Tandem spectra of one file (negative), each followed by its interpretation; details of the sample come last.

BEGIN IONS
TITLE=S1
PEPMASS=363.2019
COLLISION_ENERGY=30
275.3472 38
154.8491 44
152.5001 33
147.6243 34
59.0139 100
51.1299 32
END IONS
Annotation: Composition C17H31O8-; not identified further. This scan alone may not settle the call. Much of the strong signal is not assigned to this ion. The spectrum may be mixed. It comes off at 18.8 min.

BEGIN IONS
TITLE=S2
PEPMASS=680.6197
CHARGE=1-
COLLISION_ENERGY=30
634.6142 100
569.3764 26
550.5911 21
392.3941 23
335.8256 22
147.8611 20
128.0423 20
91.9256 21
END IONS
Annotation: Ion formula probably C42H82NO5-. Much of the strong signal is not assigned to this ion. It comes off at 18.8 min.

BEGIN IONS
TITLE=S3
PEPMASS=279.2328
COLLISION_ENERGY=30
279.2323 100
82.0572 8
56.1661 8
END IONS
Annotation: Ion formula probably C18H31O2-. Another ion of the same compound would help confirm this. It comes off at 18.8 min.

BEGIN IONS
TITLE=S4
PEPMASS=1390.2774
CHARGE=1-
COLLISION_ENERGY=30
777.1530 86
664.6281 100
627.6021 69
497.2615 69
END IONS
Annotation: Ion formula probably C86H169N2O10-. Another ion of the same compound would help confirm this. Much of the strong signal is not assigned to this ion. It comes off at 18.8 min.

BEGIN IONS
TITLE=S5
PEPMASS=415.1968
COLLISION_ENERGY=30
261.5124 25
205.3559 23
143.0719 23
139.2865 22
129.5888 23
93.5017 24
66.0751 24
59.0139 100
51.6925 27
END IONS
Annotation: Composition C20H31O9-; not identified further. This scan alone may not settle the call. Much of the strong signal is not assigned to this ion. The spectrum may be mixed. It comes off at 18.8 min.

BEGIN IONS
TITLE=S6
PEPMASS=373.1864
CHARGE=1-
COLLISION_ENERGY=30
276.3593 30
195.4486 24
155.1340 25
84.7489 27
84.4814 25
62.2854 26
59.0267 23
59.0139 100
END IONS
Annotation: Ion formula probably C18H29O8-. Much of the strong signal is not assigned to this ion. It comes off at 18.8 min.

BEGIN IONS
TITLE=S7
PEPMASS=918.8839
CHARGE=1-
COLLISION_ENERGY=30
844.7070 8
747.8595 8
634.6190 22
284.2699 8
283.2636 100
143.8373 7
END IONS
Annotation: Ion formula probably C59H116NO5-. This scan alone may not settle the call. It comes off at 18.8 min.
Assigned peaks: 283.2636: C18H35O2-

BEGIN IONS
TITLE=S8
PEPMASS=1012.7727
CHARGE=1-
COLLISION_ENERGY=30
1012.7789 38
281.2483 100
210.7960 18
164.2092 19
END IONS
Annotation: Likely formula C61H108NO8P ([M-H]-, ion C61H107NO8P-). It comes off at 18.8 min.
Possible structures for C61H108NO8P [M-H]- (probability): 0.09 CCCCCC=CCC=CCC=CCC=CCCCC(=O)NCCOP(=O)(O)OCC(COC=CCCCCCCCCC=CCCCCCC)OC(=O)CCCCC=CCCCCCCCCCCC | 0.07 CCCCC=CCCCCCCCCCCC=COCC(COP(=O)(O)OCCNC(=O)CCCC=CCC=CCC=CCC=CCCCCC)OC(=O)CCCCC=CCCCCCCCCCCC | 0.07 CCCCCC=CCC=CCC=CCC=CCCCC(=O)NCCOP(=O)(O)OCC(COC=CCCCCCCC=CCCCCCCCC)OC(=O)CCCCC=CCCCCCCCCCCC | 0.77 something else
Assigned peaks: 281.2483: C18H33O2- | 1012.7789: C61H107NO8P- precursor

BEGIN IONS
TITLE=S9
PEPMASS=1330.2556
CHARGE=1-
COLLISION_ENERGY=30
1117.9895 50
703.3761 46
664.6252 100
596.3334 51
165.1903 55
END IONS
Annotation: Ion formula probably C84H165N2O8-. Another ion of the same compound would help confirm this. Much of the strong signal is not assigned to this ion. It comes off at 18.8 min.

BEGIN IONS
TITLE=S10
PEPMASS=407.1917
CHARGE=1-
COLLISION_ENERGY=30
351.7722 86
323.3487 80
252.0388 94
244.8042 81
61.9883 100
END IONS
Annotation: Ion formula probably C18H31O10-. This scan alone may not settle the call. Much of the strong signal is not assigned to this ion. It comes off at 18.8 min.

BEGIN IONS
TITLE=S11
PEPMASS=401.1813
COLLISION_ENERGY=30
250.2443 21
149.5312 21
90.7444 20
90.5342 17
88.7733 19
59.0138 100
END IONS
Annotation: Composition C19H29O9-; not identified further. This scan alone may not settle the call. It comes off at 18.8 min.
Assigned peaks: 59.0138: C2H3O2-

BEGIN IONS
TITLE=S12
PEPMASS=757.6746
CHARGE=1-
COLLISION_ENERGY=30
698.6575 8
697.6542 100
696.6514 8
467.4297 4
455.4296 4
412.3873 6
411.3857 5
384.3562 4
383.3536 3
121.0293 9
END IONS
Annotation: Ion formula probably C45H90NO7-. What was isolated is the M+1 isotope of that ion. It comes off at 18.8 min.

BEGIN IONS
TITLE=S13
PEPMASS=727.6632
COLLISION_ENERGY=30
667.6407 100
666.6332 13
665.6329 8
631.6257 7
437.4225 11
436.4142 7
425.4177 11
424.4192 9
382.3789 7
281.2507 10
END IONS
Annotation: Composition C44H88NO6-; not identified further. What was isolated is the M+1 isotope of that ion. The spectrum may be mixed. It comes off at 18.8 min.

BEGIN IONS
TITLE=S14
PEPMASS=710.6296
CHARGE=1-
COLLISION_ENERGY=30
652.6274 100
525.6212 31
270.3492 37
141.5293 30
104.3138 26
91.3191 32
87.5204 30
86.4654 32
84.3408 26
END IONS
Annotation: Composition C43H84NO6-; not identified further. This scan alone may not settle the call. Much of the strong signal is not assigned to this ion. It comes off at 18.8 min.

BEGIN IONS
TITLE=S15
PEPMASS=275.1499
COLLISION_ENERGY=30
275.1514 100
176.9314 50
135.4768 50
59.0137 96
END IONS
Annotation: Composition C13H23O6-; not identified further. This scan alone may not settle the call. It comes off at 18.8 min.

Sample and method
Species: Caenorhabditis elegans
Acquired on: Thermo Orbitrap ID-X Tribrid
Time: day 1 adult
Genotype: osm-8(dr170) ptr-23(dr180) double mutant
Method: negative mode lipidomics, C18
Medium: NGM plates with OP50, 51 mM NaCl
Material: whole worms (day 1 adults)
Run details: sample source: C.Elegans tissue
Title: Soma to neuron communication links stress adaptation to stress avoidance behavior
